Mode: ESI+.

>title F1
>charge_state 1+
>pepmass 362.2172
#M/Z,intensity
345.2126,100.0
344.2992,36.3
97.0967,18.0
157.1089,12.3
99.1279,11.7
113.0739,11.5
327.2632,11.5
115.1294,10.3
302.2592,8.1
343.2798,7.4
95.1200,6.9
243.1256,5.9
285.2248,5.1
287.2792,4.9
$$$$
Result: Ion formula C17H32NO7+; adduct and structure open. This scan alone may not settle the call. Elutes at 14.9 min.

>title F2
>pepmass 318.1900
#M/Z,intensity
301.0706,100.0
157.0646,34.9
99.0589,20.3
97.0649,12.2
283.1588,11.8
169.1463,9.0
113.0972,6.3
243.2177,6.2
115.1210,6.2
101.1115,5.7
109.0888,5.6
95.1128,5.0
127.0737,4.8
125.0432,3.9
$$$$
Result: Ion formula C15H28NO6+; adduct and structure open. This scan alone may not settle the call. Much of the strong signal is not assigned to this ion. Elutes at 14.9 min.

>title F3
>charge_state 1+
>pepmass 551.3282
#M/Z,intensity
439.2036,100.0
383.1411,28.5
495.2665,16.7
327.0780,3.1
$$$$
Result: [M+H]+ of C34H47O4P; best candidate, uncertain: bis(2,4-ditert-butylphenyl) phenyl phosphate, CC(C)(C)c1ccc(OP(=O)(Oc2ccccc2)Oc2ccc(C(C)(C)C)cc2C(C)(C)C)c(C(C)(C)C)c1. Class: Organic phosphoric acids and derivatives. (p = 0.55). Elutes at 15.2 min.
Assigned peaks: 383.1411 C22H24O4P+ (C12H24 lost) | 439.2036 C26H32O4P+ (C8H16 lost) | 495.2665 C30H40O4P+ (C4H8 lost)
Chance of each structure for C34H47O4P [M+H]+: bis(2,4-ditert-butylphenyl) phenyl phosphate, CC(C)(C)c1ccc(OP(=O)(Oc2ccccc2)Oc2ccc(C(C)(C)C)cc2C(C)(C)C)c(C(C)(C)C)c1, p=0.55 | not listed, p=0.45

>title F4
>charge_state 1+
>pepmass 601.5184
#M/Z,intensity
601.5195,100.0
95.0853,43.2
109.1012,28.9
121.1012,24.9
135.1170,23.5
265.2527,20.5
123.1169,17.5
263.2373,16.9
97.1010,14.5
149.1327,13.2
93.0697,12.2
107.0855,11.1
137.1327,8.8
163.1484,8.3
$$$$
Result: Likely formula C39H70O5 ([M+H-H2O]+, ion C39H69O4+). (p = 0.84). Elutes at 15.4 min.
Assigned peaks: 93.0697 C7H9+ | 95.0853 C7H11+ | 97.1010 C7H13+ | 107.0855 C8H11+ | 109.1012 C8H13+ | 121.1012 C9H13+ | 123.1169 C9H15+ | 135.1170 C10H15+ | 137.1327 C10H17+ | 149.1327 C11H17+ | 163.1484 C12H19+ | 263.2373 C18H31O+ | 265.2527 C18H33O+ | 601.5195 precursor

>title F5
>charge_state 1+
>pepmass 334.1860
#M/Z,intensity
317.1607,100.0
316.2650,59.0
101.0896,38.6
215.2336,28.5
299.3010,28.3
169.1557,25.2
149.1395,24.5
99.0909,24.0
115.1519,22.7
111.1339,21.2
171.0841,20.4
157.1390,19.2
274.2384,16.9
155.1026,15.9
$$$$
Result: Ion formula probably C15H28NO7+. This scan alone may not settle the call. Elutes at 15.5 min.

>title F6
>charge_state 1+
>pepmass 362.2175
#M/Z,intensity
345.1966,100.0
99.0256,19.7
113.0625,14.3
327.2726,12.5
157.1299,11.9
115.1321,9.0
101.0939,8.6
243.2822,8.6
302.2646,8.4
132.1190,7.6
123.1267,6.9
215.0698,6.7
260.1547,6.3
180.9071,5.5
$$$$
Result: Ion formula C17H32NO7+; adduct and structure open. This scan alone may not settle the call. Elutes at 15.6 min.

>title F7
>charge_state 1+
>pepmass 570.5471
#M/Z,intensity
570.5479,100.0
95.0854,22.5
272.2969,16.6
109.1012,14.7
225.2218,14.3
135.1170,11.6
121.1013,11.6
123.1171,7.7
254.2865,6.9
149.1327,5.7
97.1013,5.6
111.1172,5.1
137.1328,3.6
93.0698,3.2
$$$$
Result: Fragments with one fitting formula: 149.1327 C11H17+, 137.1328 C10H17+, 135.1170 C10H15+, 123.1171 C9H15+, 121.1013 C9H13+, 111.1172 C8H15+, 109.1012 C8H13+, 97.1013 C7H13+, 95.0854 C7H11+, 93.0698 C7H9+. Elutes at 15.6 min.

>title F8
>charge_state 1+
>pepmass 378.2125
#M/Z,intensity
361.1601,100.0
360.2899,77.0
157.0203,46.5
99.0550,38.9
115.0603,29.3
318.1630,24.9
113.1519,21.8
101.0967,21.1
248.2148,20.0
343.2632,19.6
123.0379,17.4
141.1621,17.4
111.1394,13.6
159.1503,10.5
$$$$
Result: Fragments with one fitting formula: 101.0967 C6H13O+, 99.0550 C4H7N2O+. Elutes at 15.6 min.

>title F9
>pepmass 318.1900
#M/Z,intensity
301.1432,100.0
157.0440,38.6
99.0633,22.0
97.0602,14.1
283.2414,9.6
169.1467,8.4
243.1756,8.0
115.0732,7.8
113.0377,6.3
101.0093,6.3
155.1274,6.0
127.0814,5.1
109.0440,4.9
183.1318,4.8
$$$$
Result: Ion formula C15H28NO6+; adduct and structure open. This scan alone may not settle the call. Much of the strong signal is not assigned to this ion. Elutes at 15.6 min.

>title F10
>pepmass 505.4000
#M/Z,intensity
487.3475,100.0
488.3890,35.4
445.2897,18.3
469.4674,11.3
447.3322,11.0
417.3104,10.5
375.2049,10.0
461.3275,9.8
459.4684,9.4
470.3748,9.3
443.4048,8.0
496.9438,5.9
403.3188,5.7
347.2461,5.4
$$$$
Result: Ion formula probably C30H53N2O4+. This scan alone may not settle the call. Elutes at 15.8 min.

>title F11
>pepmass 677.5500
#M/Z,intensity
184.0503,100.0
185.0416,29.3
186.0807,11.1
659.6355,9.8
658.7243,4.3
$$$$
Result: Likely inorganic or metal-containing ion. This scan alone may not settle the call. (p = 0.78). Elutes at 15.9 min.

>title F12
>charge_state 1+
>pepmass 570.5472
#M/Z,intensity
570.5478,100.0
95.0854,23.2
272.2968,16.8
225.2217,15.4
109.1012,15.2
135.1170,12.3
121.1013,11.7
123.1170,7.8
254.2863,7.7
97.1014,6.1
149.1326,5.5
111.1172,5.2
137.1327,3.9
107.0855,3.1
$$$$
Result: Fragments with one fitting formula: 149.1326 C11H17+, 137.1327 C10H17+, 135.1170 C10H15+, 123.1170 C9H15+, 121.1013 C9H13+, 111.1172 C8H15+, 109.1012 C8H13+, 107.0855 C8H11+, 97.1014 C7H13+, 95.0854 C7H11+. Elutes at 16.0 min.

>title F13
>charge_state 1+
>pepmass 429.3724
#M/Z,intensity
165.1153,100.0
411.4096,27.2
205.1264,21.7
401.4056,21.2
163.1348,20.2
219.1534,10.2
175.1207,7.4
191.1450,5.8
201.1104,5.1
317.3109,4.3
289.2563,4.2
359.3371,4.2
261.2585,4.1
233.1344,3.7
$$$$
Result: Ion formula C29H49O2+; adduct and structure open. This scan alone may not settle the call. Much of the strong signal is not assigned to this ion. Elutes at 16.0 min.

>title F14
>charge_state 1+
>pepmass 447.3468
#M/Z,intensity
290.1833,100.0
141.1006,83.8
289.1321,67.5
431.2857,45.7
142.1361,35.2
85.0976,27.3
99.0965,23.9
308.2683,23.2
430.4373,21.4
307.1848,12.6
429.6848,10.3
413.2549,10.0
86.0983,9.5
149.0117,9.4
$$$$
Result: Ion formula probably C28H47O4+. Much of the strong signal is not assigned to this ion. Elutes at 16.1 min.

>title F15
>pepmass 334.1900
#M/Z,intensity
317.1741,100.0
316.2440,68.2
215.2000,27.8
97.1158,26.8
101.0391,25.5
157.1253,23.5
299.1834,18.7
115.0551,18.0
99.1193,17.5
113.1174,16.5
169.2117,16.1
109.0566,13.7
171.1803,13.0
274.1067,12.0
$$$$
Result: Fragments with one fitting formula: 101.0391 C8H5+. Elutes at 16.1 min.

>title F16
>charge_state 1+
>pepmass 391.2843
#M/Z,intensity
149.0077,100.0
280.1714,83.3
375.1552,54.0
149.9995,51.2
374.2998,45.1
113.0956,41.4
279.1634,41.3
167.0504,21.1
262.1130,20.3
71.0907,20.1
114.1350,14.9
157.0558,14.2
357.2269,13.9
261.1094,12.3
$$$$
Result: Ion formula probably C24H39O4+. Much of the strong signal is not assigned to this ion. Elutes at 16.2 min.

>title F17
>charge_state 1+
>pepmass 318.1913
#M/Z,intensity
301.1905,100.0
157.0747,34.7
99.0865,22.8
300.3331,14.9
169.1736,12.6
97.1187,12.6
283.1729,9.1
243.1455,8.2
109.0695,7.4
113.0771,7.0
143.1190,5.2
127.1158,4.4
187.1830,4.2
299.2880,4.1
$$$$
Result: Ion formula C15H28NO6+; adduct and structure open. This scan alone may not settle the call. Elutes at 16.2 min.

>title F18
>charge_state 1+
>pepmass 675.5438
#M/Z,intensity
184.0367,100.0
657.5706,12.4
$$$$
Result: Ion formula probably C37H76N2O6P+. (p = 0.89). Elutes at 16.2 min.
Assigned peaks: 184.0367 C4H11NO5P+

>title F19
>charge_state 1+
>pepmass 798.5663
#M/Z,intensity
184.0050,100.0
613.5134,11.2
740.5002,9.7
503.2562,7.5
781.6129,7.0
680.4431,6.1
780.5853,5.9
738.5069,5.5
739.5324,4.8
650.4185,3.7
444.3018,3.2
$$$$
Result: Ion formula probably C44H81NO9P+. This scan alone may not settle the call. Much of the strong signal is not assigned to this ion. Elutes at 16.4 min.

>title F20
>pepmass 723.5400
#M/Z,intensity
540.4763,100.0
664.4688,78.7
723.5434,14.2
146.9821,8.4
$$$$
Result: Tentatively the lipid SM 34:2;O2 (C39H77N2O6P, [M+Na]+). (p = 0.55). Elutes at 16.4 min.
Assigned peaks: 146.9821 C2H5NaO4P+ | 664.4688 C36H68NNaO6P+ (C3H9N lost) | 723.5434 precursor

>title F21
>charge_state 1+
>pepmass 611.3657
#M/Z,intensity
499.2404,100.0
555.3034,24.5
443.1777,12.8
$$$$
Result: Ion formula probably C40H52O3P+. Class: Benzene and substituted derivatives. (p = 0.66). Elutes at 16.5 min.
Assigned peaks: 443.1777 C28H28O3P+ (C12H24 lost) | 499.2404 C32H36O3P+ (C8H16 lost) | 555.3034 C36H44O3P+ (C4H8 lost)
Chance of each structure for C40H51O3P [M+H]+: CC(C)(C)c1ccc(OP(Oc2ccc(-c3ccccc3)cc2)Oc2ccc(C(C)(C)C)cc2C(C)(C)C)c(C(C)(C)C)c1 (in silico), p=0.10 | not listed, p=0.90

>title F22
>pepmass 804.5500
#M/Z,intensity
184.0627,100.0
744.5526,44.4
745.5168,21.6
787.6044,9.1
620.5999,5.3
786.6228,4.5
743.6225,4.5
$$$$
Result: Ion formula probably C46H79NO8P+. This scan alone may not settle the call. Elutes at 16.7 min.

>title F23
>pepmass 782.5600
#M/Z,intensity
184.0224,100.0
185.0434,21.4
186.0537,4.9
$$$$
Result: Ion formula probably C44H79NO8P+. What was isolated is the M+2 isotope of that ion. Elutes at 16.9 min.

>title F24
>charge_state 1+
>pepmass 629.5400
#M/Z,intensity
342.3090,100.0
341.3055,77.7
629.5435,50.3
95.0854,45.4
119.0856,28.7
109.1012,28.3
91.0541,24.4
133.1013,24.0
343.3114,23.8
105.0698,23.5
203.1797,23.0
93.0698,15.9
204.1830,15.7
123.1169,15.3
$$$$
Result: Ion formula probably C41H71O4+. What was isolated is the M+2 isotope of that ion. (p = 0.74). Elutes at 17.0 min.

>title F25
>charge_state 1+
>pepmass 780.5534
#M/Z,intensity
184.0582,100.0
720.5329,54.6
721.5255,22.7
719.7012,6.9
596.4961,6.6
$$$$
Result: Ion formula probably C44H79NO8P+. Elutes at 17.1 min.

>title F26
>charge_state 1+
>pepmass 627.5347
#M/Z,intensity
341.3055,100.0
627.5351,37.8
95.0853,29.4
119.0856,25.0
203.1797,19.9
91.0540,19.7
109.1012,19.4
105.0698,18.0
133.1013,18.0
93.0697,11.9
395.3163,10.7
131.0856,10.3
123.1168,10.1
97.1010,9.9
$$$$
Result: Ion formula probably C41H71O4+. Elutes at 17.2 min.
Assigned peaks: 91.0540 C7H7+ | 93.0697 C7H9+ | 95.0853 C7H11+ | 97.1010 C7H13+ | 105.0698 C8H9+ | 109.1012 C8H13+ | 119.0856 C9H11+ | 123.1168 C9H15+ | 131.0856 C10H11+ | 133.1013 C10H13+ | 203.1797 C15H23+ | 341.3055 C21H41O3+ | 395.3163 C24H43O4+ | 627.5351 precursor

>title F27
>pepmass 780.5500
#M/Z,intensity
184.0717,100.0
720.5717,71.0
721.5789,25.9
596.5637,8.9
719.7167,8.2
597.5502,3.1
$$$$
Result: Ion formula probably C44H79NO8P+. Elutes at 17.5 min.

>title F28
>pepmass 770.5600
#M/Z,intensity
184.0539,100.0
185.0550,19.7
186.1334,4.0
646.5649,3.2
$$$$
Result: Ion formula probably C43H79NO8P+. What was isolated is the M+2 isotope of that ion. Elutes at 17.7 min.

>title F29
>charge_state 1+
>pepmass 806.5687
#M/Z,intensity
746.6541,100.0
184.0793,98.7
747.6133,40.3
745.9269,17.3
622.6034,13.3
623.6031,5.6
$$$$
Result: Ion formula probably C46H81NO8P+. This scan alone may not settle the call. Much of the strong signal is not assigned to this ion. Elutes at 17.8 min.

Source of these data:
Sample origin: Homo sapiens
MS platform: LTQ Velos ETD
Study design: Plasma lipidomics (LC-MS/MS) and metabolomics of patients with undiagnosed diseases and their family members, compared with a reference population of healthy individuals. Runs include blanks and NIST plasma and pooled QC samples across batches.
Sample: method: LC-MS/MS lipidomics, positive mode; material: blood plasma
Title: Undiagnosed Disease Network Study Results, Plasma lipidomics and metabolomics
